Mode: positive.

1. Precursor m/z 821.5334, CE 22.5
DOMINANT [>50%]: m/z 339.2892 [C21H39O3+]
INTERMEDIATE [10-50%]: m/z 385.2730
-> Tentative composition C46H78O10P+. Retention time: 385 s.

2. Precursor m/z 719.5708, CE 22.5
DOMINANT [>50%]: m/z 184.0733 [C5H15NO4P+]
-> Tentative composition C39H80N2O7P+. Retention time: 363 s.

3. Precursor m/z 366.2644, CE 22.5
DOMINANT [>50%]: m/z 88.1121 [C5H14N+]
MINOR [<10%]: m/z 91.2339
-> The ion is C21H36NO4+. This scan alone may not settle the call. Retention time: 183 s.

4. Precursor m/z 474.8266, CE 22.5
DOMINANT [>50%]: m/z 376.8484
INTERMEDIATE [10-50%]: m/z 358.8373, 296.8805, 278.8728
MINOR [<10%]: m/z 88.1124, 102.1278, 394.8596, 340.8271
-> Likely inorganic or metal-containing ion. Retention time: 374 s.

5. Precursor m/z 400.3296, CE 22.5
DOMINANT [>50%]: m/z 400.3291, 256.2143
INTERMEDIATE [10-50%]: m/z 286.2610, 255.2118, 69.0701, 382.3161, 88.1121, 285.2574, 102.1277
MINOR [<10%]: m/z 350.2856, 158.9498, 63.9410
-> The ion is C27H43O2+. What was isolated is the M+1 isotope of that ion. Retention time: 237 s.

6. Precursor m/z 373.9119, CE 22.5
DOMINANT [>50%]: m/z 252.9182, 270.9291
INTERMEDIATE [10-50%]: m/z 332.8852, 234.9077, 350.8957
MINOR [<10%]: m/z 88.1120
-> Likely inorganic or metal-containing ion. Retention time: 336 s.

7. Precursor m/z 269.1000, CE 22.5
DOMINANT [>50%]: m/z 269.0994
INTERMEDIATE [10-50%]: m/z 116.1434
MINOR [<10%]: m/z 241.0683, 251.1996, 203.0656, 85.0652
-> Neutral losses: C2H4 to 241.0683. Retention time: 224 s.

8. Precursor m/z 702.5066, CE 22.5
DOMINANT [>50%]: m/z 184.0734 [C5H15NO4P+]
MINOR [<10%]: m/z 702.5056 [precursor]
-> Ion C38H73NO8P+, likely [M+H]+ of C38H72NO8P; structure open. This scan alone may not settle the call. Retention time: 388 s.

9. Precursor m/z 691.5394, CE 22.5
DOMINANT [>50%]: m/z 184.0735 [C5H15NO4P+]
-> Tentative composition C37H76N2O7P+. Retention time: 371 s.

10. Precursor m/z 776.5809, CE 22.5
DOMINANT [>50%]: m/z 184.0734 [C5H15NO4P+]
INTERMEDIATE [10-50%]: m/z 776.5735 [precursor]
-> A weak lead: PC 34:1;O, C42H82NO9P, [M+H]+. Retention time: 361 s.

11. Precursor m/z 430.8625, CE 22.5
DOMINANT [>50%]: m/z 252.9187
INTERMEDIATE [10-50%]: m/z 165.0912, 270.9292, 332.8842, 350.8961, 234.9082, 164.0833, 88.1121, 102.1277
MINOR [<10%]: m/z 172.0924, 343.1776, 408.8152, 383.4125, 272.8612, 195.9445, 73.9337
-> Likely inorganic or metal-containing ion. The spectrum may be mixed. Retention time: 291 s.

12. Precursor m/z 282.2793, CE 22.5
DOMINANT [>50%]: m/z 282.2785 [precursor]
MINOR [<10%]: m/z 252.2681 [C17H34N+ loss of CH2O], 264.2680 [C18H34N+ loss of H2O], 142.9482, 131.1615, 151.0283, 56.0497 [C3H6N+], 224.9936, 57.0701 [C4H9+], 76.0373
-> The ion is C18H36NO+. Retention time: 102 s.

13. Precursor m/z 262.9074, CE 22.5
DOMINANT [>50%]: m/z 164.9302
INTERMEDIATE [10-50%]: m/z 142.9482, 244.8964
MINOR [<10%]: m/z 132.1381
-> Likely inorganic or metal-containing ion. Retention time: 233 s.

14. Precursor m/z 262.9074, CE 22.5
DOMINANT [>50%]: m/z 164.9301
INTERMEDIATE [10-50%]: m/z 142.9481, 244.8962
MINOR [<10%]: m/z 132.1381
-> Likely inorganic or metal-containing ion. Retention time: 201 s.

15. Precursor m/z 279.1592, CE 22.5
DOMINANT [>50%]: m/z 149.0233 [C8H5O3+]
MINOR [<10%]: m/z 57.0702 [C4H9+]
-> [M+H]+ of C16H22O4; a weak lead is Dibutyl phthalate, CCCCOC(=O)c1ccccc1C(=O)OCCCC or something close to it. Retention time: 284 s.
Structure candidates for C16H22O4 [M+H]+, most likely first: Dibutyl phthalate, CCCCOC(=O)c1ccccc1C(=O)OCCCC, p=0.38 | Butyl isobutyl phthalate, CCCCOC(=O)c1ccccc1C(=O)OCC(C)C, p=0.08 | Octyl hydrogen phthalate, CCCCCCCCOC(=O)c1ccccc1C(=O)O, p=0.05 | none of these, p=0.49

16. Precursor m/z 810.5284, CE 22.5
DOMINANT [>50%]: m/z 311.2584 [C19H35O3+], 385.2742 [C25H37O3+]
-> Tentative composition C44H77NO10P+. Retention time: 332 s.

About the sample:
Organism: Homo sapiens
MS platform: Thermo Q Exactive Orbitrap
Strain: HepG2
Material: HepG2 cells
Treatment: untreated control
Time: 24 h
Method: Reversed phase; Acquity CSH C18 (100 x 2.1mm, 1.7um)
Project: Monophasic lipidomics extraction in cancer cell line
